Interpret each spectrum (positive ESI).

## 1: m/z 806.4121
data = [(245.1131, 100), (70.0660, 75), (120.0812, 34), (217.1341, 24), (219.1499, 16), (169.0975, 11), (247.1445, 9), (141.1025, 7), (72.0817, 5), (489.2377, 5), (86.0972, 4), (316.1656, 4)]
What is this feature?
Likely CC(NC(=O)C(NC(=O)C(N)Cc1ccccc1)C(C)C)C(=O)N1CCCC1C(=O)NC(Cc1ccccc1)C(=O)N1CCCC1C(=O)NC(CCC(=O)O)C(=O)O or a close isomer (C41H55N7O10, [M+H]+). Class: Carboxylic acids and derivatives. Observed at 5.6 min.
Structure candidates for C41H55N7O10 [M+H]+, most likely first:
- CC(NC(=O)C(NC(=O)C(N)Cc1ccccc1)C(C)C)C(=O)N1CCCC1C(=O)NC(Cc1ccccc1)C(=O)N1CCCC1C(=O)NC(CCC(=O)O)C(=O)O 74%
- none of these 26%
Peaks:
- 70.0660: C4H8N+
- 72.0817: C4H10N+
- 86.0972: C5H12N+
- 120.0812: C8H10N+
- 141.1025: C7H13N2O+
- 169.0975: C8H13N2O2+
- 217.1341: C13H17N2O+
- 219.1499: C13H19N2O+
- 245.1131: C10H17N2O5+
- 247.1445: C14H19N2O2+

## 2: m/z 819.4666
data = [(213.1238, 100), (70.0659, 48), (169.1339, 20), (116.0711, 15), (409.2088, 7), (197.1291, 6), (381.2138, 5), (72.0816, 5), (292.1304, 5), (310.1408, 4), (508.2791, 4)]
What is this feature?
Low-mass fragments fit 169.1339 C9H17N2O+, 116.0711 C5H10NO2+, 72.0816 C4H10N+, 70.0659 C4H8N+. No confident formula. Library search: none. Observed at 5.6 min.

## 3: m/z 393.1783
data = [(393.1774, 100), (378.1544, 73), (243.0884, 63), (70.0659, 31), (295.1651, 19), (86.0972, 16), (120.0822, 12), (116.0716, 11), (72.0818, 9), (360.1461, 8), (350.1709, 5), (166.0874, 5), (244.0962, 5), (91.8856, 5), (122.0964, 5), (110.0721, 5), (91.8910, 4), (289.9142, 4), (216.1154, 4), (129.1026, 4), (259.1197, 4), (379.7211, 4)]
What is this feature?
Tentatively Cc1cc2c(cc1C)N(CC(O)C(O)C(O)CO)c1[nH]c(=O)[nH]c(=O)c1N2C (C18H24N4O6, [M+H]+). Observed at 5.6 min.
Structure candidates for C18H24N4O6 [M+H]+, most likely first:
- Cc1cc2c(cc1C)N(CC(O)C(O)C(O)CO)c1[nH]c(=O)[nH]c(=O)c1N2C 64%
- none of these 36%
Peaks:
- 70.0659: C4H8N+
- 72.0818: C4H10N+
- 86.0972: C5H12N+
- 110.0721: C5H8N3+
- 116.0716: C5H10NO2+
- 122.0964: C8H12N+
- 129.1026: C6H13N2O+
- 166.0874: C9H12NO2+
- 243.0884: C12H11N4O2+
- 259.1197: C13H15N4O2+
- 295.1651: C15H23N2O4+ (C3H2N2O2 lost)
- 350.1709: C17H24N3O5+ (HNCO lost)
- 378.1544: C17H22N4O6+•
- 393.1774: C18H25N4O6+ (precursor)

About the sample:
Sample origin: Bacteroides vulgatus
Mass spectrometer: Q Exactive
Method: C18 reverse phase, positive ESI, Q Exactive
Extract: methanol-water 1:1
Treatment: chemical mixture added
Strain: ATCC 8482
Time: 6 h
Data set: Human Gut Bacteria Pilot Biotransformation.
